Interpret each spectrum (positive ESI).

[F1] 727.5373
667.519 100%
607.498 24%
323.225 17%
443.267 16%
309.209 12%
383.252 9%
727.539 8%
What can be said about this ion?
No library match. Candidate ion formulas, none certain: C40H76N2O7P+ (score 0.35, explains 100%); C38H81O8P2+ (score 0.13, explains 100%). Precursor loses C2H4O2 to 667.519. RT 3.2 min.

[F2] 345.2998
327.289 100% (C20H39O3+ loss of H2O)
345.300 31% (C20H41O4+ (precursor))
253.252 22% (C17H33O+ loss of C3H8O3)
328.080 15%
57.072 4%
95.087 4%
81.070 3%
71.088 3%
85.103 3%
271.256 3%
109.101 2%
235.242 2%
328.007 2%
97.102 2%
123.117 2%
83.085 2%
67.057 2%
328.296 2%
137.132 1%
69.074 1%
181.012 1%
98.984 1%
328.185 1%
252.007 1%
What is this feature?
Tentatively the lipid MG 17:0 (C20H40O4, [M+H]+). RT 3.1 min.

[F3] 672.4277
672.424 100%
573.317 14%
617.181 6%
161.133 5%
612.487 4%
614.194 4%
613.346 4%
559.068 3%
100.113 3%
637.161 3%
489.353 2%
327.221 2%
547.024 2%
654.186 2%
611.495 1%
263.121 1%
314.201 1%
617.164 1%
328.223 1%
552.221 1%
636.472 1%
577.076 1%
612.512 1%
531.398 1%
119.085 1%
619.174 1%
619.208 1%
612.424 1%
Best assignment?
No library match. Formula: undetermined. Small ions: 161.133 C12H17+, 119.085 C9H11+. RT 3.1 min.

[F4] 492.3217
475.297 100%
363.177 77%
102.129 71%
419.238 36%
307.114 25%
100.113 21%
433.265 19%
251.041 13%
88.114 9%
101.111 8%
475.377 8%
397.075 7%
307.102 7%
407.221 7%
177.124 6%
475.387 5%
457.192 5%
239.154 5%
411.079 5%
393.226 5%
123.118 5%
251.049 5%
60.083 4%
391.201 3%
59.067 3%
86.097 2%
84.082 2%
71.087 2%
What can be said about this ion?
Ion formula probably C28H47NO4P+. This scan alone may not settle the call. RT 3.1 min.

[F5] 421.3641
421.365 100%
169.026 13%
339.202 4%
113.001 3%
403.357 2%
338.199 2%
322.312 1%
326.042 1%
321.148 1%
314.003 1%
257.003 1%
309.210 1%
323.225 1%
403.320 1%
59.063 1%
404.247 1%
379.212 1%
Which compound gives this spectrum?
Composition C25H50NaO3+; not identified further. Another ion of the same compound would help confirm this. RT 3.2 min.

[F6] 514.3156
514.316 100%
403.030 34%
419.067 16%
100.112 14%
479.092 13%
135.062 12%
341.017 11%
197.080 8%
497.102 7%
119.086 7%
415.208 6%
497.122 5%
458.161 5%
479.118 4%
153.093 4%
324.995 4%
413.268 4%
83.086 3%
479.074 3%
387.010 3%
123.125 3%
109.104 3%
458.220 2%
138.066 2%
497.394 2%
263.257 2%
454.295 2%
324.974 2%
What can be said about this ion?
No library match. Formula: undetermined. Small ions: 119.086 C9H11+, 100.112 C6H14N+, 83.086 C6H11+. RT 3.1 min.

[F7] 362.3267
327.289 100% (C20H39O3+ loss of H2O + NH3)
345.300 55% (C20H41O4+ loss of NH3)
253.253 22% (C17H33O+)
362.327 15% (C20H44NO4+ (precursor))
271.263 6% (C17H35O2+ loss of C3H9NO2)
57.073 4%
95.086 4%
71.087 3%
109.102 2%
85.102 2%
123.116 2%
81.072 2%
235.243 2%
97.102 2%
83.087 2%
137.132 1%
67.056 1%
Best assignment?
Probably MG 17:0, C20H40O4, as [M+NH4]+. RT 3.1 min.

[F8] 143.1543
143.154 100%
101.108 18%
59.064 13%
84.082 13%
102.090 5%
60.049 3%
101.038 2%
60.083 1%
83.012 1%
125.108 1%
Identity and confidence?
Ion formula probably C8H19N2+. This spectrum alone may not be enough to confirm it. RT 3.0 min.

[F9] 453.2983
327.290 100% (C20H39O3+)
435.288 49% (C22H44O6P+ loss of H2O)
435.352 4%
165.028 4%
436.375 3%
59.064 2%
201.057 2%
417.356 2%
239.150 2%
368.280 2%
418.358 2%
435.403 1%
327.075 1%
127.010 1%
71.088 1%
393.175 1%
127.017 1%
352.313 1%
57.074 1%
Annotation?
Ion formula probably C22H46O7P+. This scan alone may not settle the call. RT 3.2 min.

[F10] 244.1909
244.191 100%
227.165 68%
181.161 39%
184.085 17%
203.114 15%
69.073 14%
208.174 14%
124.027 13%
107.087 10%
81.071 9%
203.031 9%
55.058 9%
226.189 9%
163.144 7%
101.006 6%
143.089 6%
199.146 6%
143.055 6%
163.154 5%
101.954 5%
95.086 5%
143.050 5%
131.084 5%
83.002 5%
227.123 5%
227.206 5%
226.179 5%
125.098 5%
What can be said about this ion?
Composition C13H26NO3+; not identified further. RT 3.3 min.

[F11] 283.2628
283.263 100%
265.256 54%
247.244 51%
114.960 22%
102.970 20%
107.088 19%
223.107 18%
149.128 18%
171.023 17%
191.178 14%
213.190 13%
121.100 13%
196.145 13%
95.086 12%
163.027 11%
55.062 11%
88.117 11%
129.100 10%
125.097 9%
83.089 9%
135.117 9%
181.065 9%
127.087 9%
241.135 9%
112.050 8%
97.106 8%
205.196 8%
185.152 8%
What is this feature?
Composition C18H35O2+; not identified further. May be an in-source fragment. RT 3.0 min.

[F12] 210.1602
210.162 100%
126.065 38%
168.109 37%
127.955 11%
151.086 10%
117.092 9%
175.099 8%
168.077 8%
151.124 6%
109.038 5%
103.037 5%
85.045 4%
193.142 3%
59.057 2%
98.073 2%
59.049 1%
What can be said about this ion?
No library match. Formula: undetermined. Small ions: 151.124 C9H15N2+. RT 3.0 min.

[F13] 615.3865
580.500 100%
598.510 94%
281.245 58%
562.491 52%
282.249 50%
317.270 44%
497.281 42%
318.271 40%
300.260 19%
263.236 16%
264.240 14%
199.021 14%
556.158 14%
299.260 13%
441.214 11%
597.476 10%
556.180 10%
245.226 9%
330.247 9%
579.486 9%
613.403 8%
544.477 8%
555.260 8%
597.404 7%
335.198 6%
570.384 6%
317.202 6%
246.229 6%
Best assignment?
Composition C34H56NaO8+; not identified further. Another ion of the same compound would help confirm this. RT 3.1 min.

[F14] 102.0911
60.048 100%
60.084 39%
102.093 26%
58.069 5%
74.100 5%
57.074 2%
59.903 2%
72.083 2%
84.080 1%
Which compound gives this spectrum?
Ion formula probably C5H12NO+. RT 3.0 min.

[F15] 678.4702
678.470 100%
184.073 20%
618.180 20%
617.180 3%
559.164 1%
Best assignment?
Tentatively the lipid PC 27:1;O (C35H68NO9P, [M+H]+). RT 3.1 min.

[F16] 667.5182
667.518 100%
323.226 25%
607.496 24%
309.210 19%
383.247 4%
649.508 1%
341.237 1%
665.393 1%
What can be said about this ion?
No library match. Candidate ion formulas, none certain: C36H77O6P2+ (score 0.67, explains 96%); C45H67N2O2+ (score 0.13, explains 96%). The first would be C36H76O6P2 as [M+H]+. Under C36H77O6P2+: fragment formulas: 607.496 C34H73O4P2+, 383.247 C18H41O4P2+. Precursor loses C2H4O2 to 607.496. RT 3.1 min.

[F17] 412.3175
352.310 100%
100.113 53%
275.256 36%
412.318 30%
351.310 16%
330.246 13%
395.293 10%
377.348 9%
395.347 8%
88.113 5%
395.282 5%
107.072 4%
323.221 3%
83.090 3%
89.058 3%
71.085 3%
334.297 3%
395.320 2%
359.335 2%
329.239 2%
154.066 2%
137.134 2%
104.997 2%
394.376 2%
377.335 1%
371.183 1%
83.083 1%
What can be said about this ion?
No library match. Candidate ion formulas, none certain: C22H42N3O4+ (score 0.63, explains 57%). The first would be C22H41N3O4 as [M+H]+. Under C22H42N3O4+: main product ions: 395.293 C22H39N2O4+, 100.113 C6H14N+. Precursor loses NH3 to 395.293. RT 3.1 min.

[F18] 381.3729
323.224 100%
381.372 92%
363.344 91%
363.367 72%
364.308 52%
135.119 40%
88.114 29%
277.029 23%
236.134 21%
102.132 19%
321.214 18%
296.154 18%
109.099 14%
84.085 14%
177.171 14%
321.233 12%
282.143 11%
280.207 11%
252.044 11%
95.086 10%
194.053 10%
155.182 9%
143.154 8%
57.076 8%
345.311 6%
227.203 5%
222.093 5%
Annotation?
Ion formula probably C25H49O2+. This scan alone may not settle the call. RT 3.3 min.

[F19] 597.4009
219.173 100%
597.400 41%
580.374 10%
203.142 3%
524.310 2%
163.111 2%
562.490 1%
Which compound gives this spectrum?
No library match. Candidate ion formulas, none certain: C34H53N4O5+ (score 0.35, explains 95%). Precursor loses NH3 to 580.374. RT 3.1 min.

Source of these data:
This injection: method: reversed-phase LC-MS, positive mode, QTOF; run type: pooled QC
Dataset: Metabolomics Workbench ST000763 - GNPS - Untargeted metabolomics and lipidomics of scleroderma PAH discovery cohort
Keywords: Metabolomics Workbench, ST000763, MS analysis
